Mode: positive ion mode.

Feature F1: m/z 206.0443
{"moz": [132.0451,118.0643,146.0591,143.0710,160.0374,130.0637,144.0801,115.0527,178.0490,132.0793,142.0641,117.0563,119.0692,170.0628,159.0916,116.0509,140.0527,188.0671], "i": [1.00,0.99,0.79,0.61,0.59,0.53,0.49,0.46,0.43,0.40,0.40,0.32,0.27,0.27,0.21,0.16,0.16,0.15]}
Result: Likely formula C10H7NO4 ([M+H]+, ion C10H8NO4+). Retention 1.2 min.

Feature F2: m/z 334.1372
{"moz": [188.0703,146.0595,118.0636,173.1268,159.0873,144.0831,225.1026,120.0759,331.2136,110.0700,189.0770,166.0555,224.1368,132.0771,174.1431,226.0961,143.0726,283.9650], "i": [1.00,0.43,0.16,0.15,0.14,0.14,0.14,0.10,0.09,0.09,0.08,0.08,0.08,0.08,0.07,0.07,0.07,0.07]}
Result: Likely Golotimod, NC(CCC(=O)NC(Cc1c[nH]c2ccccc12)C(=O)O)C(=O)O or a close isomer (C16H19N3O5, [M+H]+). Likely class: Carboxylic acids and derivatives. Retention 2.5 min.
Candidates for C16H19N3O5 [M+H]+, with the chance of each: 11% Golotimod, NC(CCC(=O)NC(Cc1c[nH]c2ccccc12)C(=O)O)C(=O)O; 7% O=C(CCCC(=O)NC(Cc1c[nH]c2ccccc12)C(=O)O)NO; 82% none of these
Assigned peaks: 110.0700: C5H8N3+; 118.0636: C8H8N+; 120.0759: C3H10N3O2+; 132.0771: C4H10N3O2+; 146.0595: C9H8NO+; 188.0703: C11H10NO2+; 225.1026: C14H13N2O+; 226.0961: C13H12N3O+

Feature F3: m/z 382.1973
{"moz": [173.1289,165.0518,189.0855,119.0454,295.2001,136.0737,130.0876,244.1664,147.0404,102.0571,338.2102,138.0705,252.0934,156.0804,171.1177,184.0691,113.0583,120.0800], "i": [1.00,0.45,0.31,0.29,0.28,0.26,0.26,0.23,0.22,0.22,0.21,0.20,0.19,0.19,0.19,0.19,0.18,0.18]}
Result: Likely formula C18H27N3O6 ([M+H]+, ion C18H28N3O6+). A better scan would help confirm this. Retention 2.7 min.
Candidates for C18H27N3O6 [M+H]+, with the chance of each: 12% Ser-Leu-Tyr, CC(C)CC(NC(=O)C(N)CO)C(=O)NC(Cc1ccc(O)cc1)C(=O)O; 6% CC(C)CC(NC(=O)C(O)CN)C(=O)NC(Cc1ccc(O)cc1)C(=O)O; 6% Ser-Ile-Tyr, CCC(C)C(NC(=O)C(N)CO)C(=O)NC(Cc1ccc(O)cc1)C(=O)O; 6% Leu-Ser-Tyr, CC(C)CC(N)C(=O)NC(CO)C(=O)NC(Cc1ccc(O)cc1)C(=O)O; 5% Thr-Val-Tyr, CC(C)C(NC(=O)C(N)C(C)O)C(=O)NC(Cc1ccc(O)cc1)C(=O)O; 65% none of these
Assigned peaks: 119.0454: C3H7N2O3+; 120.0800: C8H10N+; 147.0404: C4H7N2O4+; 156.0804: C11H10N+; 165.0518: C7H7N3O2+•; 173.1289: C8H17N2O2+; 189.0855: C7H13N2O4+; 295.2001: C16H27N2O3+ (C2HNO3 lost)

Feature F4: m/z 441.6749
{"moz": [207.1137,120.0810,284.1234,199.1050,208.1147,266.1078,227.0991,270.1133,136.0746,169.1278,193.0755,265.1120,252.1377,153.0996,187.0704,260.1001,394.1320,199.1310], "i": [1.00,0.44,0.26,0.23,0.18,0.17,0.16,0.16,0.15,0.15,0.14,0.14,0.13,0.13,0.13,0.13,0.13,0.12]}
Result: Fragments with one fitting formula: 120.0810 C8H10N+. Commonly read as 120.0810 (phenylalanine immonium), though other structures fit. No formula scored well. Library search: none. Retention 2.7 min.

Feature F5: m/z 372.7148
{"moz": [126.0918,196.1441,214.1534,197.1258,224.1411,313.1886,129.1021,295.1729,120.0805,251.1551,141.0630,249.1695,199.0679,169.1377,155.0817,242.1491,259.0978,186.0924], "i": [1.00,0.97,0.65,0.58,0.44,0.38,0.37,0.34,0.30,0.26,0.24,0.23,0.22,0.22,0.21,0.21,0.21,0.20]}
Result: Fragments with one fitting formula: 126.0918 C7H12NO+, 120.0805 C8H10N+. Commonly read as 120.0805 (phenylalanine immonium), though other structures fit. No formula scored well. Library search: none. Retention 2.7 min.

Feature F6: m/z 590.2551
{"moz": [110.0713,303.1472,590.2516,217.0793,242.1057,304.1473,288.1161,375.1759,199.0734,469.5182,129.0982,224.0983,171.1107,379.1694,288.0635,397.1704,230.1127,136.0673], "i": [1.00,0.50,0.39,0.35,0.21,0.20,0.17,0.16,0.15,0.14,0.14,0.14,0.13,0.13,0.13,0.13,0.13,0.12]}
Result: Likely formula C26H35N7O9 ([M+H]+, ion C26H36N7O9+). Likely class: Polypeptides. A better scan would help confirm this. Retention 2.8 min.
Candidates for C26H35N7O9 [M+H]+, with the chance of each: 17% CC(NC(=O)C(CO)NC(=O)C(N)CCC(=O)O)C(=O)NC(Cc1cnc[nH]1)C(=O)NC(Cc1ccccc1)C(=O)O (in silico); 83% none of these
Assigned peaks: 110.0713: C5H8N3+; 217.0793: C6H11N5O4+•; 224.0983: C5H14N5O5+; 242.1057: C14H14N2O2+•; 303.1472: C20H19N2O+; 397.1704: C17H25N4O7+; 590.2516: C26H36N7O9+ (precursor)

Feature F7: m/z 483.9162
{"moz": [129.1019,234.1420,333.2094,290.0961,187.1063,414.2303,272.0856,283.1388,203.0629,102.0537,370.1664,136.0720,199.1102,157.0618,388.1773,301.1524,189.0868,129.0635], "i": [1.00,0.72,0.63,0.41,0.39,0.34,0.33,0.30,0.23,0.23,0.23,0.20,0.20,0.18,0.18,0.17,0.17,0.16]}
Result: Fragments with one fitting formula: 102.0537 C4H8NO2+. No formula scored well. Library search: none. Retention 3.0 min.

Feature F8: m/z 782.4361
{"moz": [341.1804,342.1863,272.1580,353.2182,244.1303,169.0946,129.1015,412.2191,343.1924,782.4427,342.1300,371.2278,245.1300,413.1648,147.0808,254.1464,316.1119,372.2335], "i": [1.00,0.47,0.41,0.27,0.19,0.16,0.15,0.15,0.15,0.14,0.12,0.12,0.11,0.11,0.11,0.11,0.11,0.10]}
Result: No formula scored well. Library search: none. Retention 3.3 min.

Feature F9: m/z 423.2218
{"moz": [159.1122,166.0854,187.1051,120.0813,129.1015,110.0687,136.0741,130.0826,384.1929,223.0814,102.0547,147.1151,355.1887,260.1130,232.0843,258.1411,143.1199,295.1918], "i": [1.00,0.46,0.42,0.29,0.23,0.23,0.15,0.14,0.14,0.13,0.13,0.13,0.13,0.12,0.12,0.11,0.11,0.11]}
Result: Best ion formula, uncertain: C20H31N4O6+. Retention 3.3 min.
Candidates for C20H30N4O6 [M+H]+, with the chance of each: 6% CCC(NC(=O)C(N)C(C)O)C(=O)NC(C)C(=O)NC(Cc1ccccc1)C(=O)O (in silico); 4% CC(NC(=O)C(NC(=O)C(N)CO)C(C)C)C(=O)NC(Cc1ccccc1)C(=O)O (in silico); 90% none of these
Assigned peaks: 102.0547: C4H8NO2+; 120.0813: C8H10N+; 129.1015: C6H13N2O+; 159.1122: C7H15N2O2+; 166.0854: C9H12NO2+; 223.0814: C9H11N4O3+; 232.0843: C12H12N2O3+•; 260.1130: C11H18NO6+; 295.1918: C18H23N4+

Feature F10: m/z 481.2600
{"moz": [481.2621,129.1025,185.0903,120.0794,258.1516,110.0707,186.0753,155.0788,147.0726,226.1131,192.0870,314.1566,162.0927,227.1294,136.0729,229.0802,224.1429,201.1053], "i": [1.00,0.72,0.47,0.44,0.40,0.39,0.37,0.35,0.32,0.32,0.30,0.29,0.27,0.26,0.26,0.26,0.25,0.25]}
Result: Fragments with one fitting formula: 129.1025 C6H13N2O+. No formula scored well. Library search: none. Retention 3.5 min.

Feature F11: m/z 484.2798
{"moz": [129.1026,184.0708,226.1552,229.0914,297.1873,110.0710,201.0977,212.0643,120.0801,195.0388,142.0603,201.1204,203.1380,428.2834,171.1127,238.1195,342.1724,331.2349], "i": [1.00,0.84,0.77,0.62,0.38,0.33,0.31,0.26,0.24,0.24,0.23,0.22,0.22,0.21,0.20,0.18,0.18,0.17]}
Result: Fragments with one fitting formula: 129.1026 C6H13N2O+, 120.0801 C8H10N+. Commonly read as 120.0801 (phenylalanine immonium), though other structures fit. No formula scored well. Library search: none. Retention 3.6 min.

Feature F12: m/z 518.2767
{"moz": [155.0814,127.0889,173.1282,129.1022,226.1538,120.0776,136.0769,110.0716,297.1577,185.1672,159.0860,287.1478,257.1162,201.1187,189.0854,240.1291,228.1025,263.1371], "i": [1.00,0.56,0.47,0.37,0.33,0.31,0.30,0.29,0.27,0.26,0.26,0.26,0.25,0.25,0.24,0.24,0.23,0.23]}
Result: No formula scored well. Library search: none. Retention 3.8 min.

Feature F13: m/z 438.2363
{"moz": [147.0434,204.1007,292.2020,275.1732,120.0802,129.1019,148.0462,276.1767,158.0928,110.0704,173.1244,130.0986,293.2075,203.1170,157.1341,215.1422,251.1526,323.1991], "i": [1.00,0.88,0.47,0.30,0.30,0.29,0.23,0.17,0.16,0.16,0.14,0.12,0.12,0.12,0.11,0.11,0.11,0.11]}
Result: Tentatively Dicoumaroyl Spermidine, O=C(C=Cc1ccc(O)cc1)NCCCCNCCCNC(=O)C=Cc1ccc(O)cc1 (C25H31N3O4, [M+H]+). Retention 3.8 min.
Candidates for C25H31N3O4 [M+H]+, with the chance of each: 55% Dicoumaroyl Spermidine, O=C(C=Cc1ccc(O)cc1)NCCCCNCCCNC(=O)C=Cc1ccc(O)cc1; 6% NCCCNCCCCN(C(=O)C=Cc1ccc(O)cc1)C(=O)C=Cc1ccc(O)cc1; 4% NCCCCNCCCN(C(=O)C=Cc1ccc(O)cc1)C(=O)C=Cc1ccc(O)cc1; 4% O=C1CC(c2ccc(O)cc2)NCCCN(C(=O)C=Cc2ccc(O)cc2)CCCCN1; 31% none of these
Assigned peaks: 110.0704: C5H8N3+; 120.0802: C8H10N+; 129.1019: C6H13N2O+; 147.0434: C9H7O2+; 157.1341: C8H17N2O+; 158.0928: C6H12N3O2+; 203.1170: C12H15N2O+; 204.1007: C12H14NO2+; 215.1422: C15H19O+; 251.1526: C17H19N2+; 275.1732: C16H23N2O2+; 292.2020: C16H26N3O2+; 323.1991: C22H27O2+

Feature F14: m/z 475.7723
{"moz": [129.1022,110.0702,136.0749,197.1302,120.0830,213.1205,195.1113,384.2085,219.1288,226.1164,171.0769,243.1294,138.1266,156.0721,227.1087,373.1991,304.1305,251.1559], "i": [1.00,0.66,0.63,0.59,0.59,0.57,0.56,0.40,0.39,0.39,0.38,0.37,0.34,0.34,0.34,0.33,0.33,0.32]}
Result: No formula scored well. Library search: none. Retention 3.9 min.

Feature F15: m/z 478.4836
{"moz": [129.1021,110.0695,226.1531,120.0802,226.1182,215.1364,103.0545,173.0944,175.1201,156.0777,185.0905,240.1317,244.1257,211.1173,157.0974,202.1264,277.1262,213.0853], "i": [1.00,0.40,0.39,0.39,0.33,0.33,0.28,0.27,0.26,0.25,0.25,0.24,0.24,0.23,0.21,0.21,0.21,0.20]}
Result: Fragments with one fitting formula: 120.0802 C8H10N+, 103.0545 C8H7+. Commonly read as 120.0802 (phenylalanine immonium), though other structures fit. No formula scored well. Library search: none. Retention 3.9 min.

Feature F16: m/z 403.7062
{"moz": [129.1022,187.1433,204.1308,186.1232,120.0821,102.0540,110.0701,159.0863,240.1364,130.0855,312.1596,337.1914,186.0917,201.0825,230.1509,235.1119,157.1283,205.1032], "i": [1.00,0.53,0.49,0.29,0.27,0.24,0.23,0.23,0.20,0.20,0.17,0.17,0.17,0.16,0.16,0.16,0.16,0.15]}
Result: Fragments with one fitting formula: 102.0540 C4H8NO2+. No formula scored well. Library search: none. Retention 4.0 min.

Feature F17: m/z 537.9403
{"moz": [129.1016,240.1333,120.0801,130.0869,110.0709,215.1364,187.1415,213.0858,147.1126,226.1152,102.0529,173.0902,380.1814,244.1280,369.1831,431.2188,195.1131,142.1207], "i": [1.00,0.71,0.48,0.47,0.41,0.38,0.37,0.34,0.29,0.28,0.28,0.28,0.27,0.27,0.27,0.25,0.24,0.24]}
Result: Fragments with one fitting formula: 130.0869 C6H12NO2+, 120.0801 C8H10N+. Commonly read as 120.0801 (phenylalanine immonium), though other structures fit. No formula scored well. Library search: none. Retention 4.0 min.

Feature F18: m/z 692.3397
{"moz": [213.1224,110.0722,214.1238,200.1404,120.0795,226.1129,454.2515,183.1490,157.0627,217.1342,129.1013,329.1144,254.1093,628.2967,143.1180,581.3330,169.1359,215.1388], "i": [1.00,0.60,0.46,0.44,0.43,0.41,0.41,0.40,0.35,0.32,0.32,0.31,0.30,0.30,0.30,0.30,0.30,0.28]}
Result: Fragments with one fitting formula: 143.1180 C7H15N2O+. No formula scored well. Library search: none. Retention 4.2 min.

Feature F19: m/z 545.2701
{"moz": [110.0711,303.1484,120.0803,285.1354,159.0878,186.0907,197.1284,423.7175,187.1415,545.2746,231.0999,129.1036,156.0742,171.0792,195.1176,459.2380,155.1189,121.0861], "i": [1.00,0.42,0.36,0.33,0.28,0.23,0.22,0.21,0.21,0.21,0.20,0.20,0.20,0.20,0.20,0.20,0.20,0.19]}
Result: Fragments with one fitting formula: 121.0861 C5H13O3+, 120.0803 C8H10N+. Commonly read as 120.0803 (phenylalanine immonium), though other structures fit. No formula scored well. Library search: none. Retention 4.2 min.

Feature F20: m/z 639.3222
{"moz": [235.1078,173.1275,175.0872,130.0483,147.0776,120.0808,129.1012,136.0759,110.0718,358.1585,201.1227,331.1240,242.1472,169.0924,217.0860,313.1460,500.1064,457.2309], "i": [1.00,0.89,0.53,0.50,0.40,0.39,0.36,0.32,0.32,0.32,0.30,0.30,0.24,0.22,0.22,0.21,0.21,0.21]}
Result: Fragments with one fitting formula: 136.0759 C8H10NO+, 120.0808 C8H10N+. Commonly read as 136.0759 (tyrosine immonium), 120.0808 (phenylalanine immonium), though other structures fit. No formula scored well. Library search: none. Retention 4.3 min.

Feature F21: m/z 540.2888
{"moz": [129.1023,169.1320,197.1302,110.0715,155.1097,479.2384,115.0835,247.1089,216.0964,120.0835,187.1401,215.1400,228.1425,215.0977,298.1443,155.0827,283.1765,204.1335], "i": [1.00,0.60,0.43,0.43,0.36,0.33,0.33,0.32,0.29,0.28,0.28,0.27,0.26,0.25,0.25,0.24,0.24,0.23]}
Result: Fragments with one fitting formula: 129.1023 C6H13N2O+. No formula scored well. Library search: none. Retention 4.3 min.

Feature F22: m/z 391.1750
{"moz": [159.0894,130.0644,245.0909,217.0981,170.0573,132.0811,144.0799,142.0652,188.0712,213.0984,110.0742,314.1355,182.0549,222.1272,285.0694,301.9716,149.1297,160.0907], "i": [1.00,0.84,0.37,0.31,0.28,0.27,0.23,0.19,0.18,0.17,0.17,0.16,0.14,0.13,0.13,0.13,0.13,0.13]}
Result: Likely H-trp-trp-oh, NC(Cc1c[nH]c2ccccc12)C(=O)NC(Cc1c[nH]c2ccccc12)C(=O)O or a close isomer (C22H22N4O3, [M+H]+). Retention 4.5 min.
Candidates for C22H22N4O3 [M+H]+, with the chance of each: 78% H-trp-trp-oh, NC(Cc1c[nH]c2ccccc12)C(=O)NC(Cc1c[nH]c2ccccc12)C(=O)O; 5% NC(Cc1c[nH]c2ccccc12)C(=O)OC(=O)C(N)Cc1c[nH]c2ccccc12; 17% none of these
Assigned peaks: 130.0644: C9H8N+; 132.0811: C9H10N+; 142.0652: C10H8N+; 144.0799: C10H10N+; 170.0573: C9H6N4+•; 182.0549: C7H8N3O3+; 188.0712: C11H10NO2+; 213.0984: C8H13N4O3+; 222.1272: C16H16N+; 245.0909: C13H13N2O3+; 314.1355: C16H18N4O3+•

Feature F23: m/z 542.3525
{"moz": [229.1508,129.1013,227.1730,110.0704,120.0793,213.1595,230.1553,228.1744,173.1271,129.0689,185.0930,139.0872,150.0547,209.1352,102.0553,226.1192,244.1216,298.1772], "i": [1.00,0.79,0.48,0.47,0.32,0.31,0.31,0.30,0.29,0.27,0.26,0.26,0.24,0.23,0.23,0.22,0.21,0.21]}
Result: Fragments with one fitting formula: 139.0872 C7H11N2O+, 129.0689 C10H9+, 110.0704 C5H8N3+, 102.0553 C4H8NO2+. Commonly read as 110.0704 (histidine immonium), though other structures fit. No formula scored well. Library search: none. Retention 4.5 min.

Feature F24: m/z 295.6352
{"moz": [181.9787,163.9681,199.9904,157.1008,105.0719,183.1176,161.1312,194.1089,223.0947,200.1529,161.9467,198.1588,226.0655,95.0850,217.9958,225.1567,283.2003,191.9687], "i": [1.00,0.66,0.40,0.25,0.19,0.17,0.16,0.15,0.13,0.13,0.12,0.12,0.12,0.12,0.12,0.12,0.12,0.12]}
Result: Fragments with one fitting formula: 95.0850 C7H11+. No formula scored well. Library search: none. Retention 5.1 min.

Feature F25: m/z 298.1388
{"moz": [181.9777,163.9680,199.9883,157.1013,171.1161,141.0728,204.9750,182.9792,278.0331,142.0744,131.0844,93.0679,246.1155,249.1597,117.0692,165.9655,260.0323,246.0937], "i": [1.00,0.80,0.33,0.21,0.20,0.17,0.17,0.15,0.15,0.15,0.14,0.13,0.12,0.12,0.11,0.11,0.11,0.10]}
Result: Fragments with one fitting formula: 171.1161 C13H15+, 157.1013 C12H13+, 117.0692 C9H9+. No formula scored well. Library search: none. Retention 5.2 min.

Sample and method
Instrument: maXis
Preparation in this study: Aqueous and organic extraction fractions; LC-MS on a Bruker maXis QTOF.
Run type: pooled QC
Data set: Mouse dataset
MassIVE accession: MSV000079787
